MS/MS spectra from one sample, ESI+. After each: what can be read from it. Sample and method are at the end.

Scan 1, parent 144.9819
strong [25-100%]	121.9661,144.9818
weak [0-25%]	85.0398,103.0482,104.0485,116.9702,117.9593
Likely inorganic or metal-containing ion. RT 10.5 min.

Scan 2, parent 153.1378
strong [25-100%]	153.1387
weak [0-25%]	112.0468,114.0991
Best ion formula, uncertain: C9H17N2+. This scan alone may not settle the call. RT 10.6 min.

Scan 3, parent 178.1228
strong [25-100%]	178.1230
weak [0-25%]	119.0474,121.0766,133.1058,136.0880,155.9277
Best ion formula, uncertain: C11H16NO+. This scan alone may not settle the call. RT 10.7 min.

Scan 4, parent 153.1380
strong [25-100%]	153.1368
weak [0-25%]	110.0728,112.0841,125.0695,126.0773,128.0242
Best ion formula, uncertain: C9H17N2+. This scan alone may not settle the call. RT 11.3 min.

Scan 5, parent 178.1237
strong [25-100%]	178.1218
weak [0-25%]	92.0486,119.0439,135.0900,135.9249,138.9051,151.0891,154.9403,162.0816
Best ion formula, uncertain: C11H16NO+. This scan alone may not settle the call. RT 11.3 min.

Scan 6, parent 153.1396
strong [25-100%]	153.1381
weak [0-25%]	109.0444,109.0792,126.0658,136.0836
Best ion formula, uncertain: C9H17N2+. This scan alone may not settle the call. RT 11.3 min.

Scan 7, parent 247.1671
strong [25-100%]	124.0861 [C6H10N3+ (C6H9N3 lost)]
weak [0-25%]	80.9479,104.0090,107.9697,125.0897,162.9082,163.9123,165.1225,175.1249,189.0991,200.9434,204.9785,208.0866,214.1082,222.8541,231.9888
Best ion formula, uncertain: C12H19N6+. This scan alone may not settle the call. RT 11.5 min.

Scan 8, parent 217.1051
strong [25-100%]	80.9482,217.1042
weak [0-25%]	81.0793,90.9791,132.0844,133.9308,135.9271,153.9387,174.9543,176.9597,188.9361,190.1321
Likely inorganic or metal-containing ion. RT 11.5 min.

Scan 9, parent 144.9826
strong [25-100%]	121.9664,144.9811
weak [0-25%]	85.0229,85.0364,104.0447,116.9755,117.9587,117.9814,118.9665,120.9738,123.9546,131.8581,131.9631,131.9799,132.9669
Likely inorganic or metal-containing ion. RT 11.6 min.

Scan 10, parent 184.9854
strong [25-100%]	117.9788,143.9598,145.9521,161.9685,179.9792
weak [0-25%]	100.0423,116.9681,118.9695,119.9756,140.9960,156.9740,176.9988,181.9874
Likely inorganic or metal-containing ion. RT 12.1 min.

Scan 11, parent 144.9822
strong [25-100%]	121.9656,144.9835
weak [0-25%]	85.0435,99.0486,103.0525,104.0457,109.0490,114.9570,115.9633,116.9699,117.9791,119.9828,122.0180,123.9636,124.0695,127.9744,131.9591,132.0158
Likely inorganic or metal-containing ion. RT 12.2 min.

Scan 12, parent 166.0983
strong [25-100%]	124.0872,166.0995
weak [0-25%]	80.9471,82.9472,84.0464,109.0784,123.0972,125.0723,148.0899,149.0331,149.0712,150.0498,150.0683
Losses from the precursor: NH3 to 149.0712, C2H2O to 124.0872. Tentative formulas, best first: C8H12N3O+ (score 0.19, explains 28%). RT 12.5 min.

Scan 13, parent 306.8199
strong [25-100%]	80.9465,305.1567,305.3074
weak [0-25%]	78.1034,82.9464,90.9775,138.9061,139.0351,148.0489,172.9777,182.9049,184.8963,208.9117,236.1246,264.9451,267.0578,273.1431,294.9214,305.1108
Likely inorganic or metal-containing ion. This scan alone may not settle the call. RT 12.5 min.

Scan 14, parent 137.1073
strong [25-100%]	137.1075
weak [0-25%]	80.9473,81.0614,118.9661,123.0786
Likely formula C8H12N2 ([M+H]+, ion C8H13N2+). RT 12.5 min.

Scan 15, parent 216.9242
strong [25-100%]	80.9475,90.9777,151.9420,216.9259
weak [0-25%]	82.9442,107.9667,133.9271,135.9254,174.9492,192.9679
Probably not a sample metabolite as such: salt cluster ion, C2H2O4ClNa4+. This scan alone may not settle the call. RT 12.6 min.

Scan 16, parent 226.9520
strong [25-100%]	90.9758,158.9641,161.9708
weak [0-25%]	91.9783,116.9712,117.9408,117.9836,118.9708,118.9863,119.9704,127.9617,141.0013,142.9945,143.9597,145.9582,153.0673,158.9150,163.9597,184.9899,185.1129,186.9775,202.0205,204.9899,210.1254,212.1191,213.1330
Likely inorganic or metal-containing ion. RT 12.7 min.

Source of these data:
Organism or sample type: Mus musculus
MS platform: Bruker impact HD (Q-TOF)
Time: embryonic day 15.5
Data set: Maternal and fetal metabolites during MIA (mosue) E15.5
Tags: pregnancy, microbiome, fetomaternal, E15.5
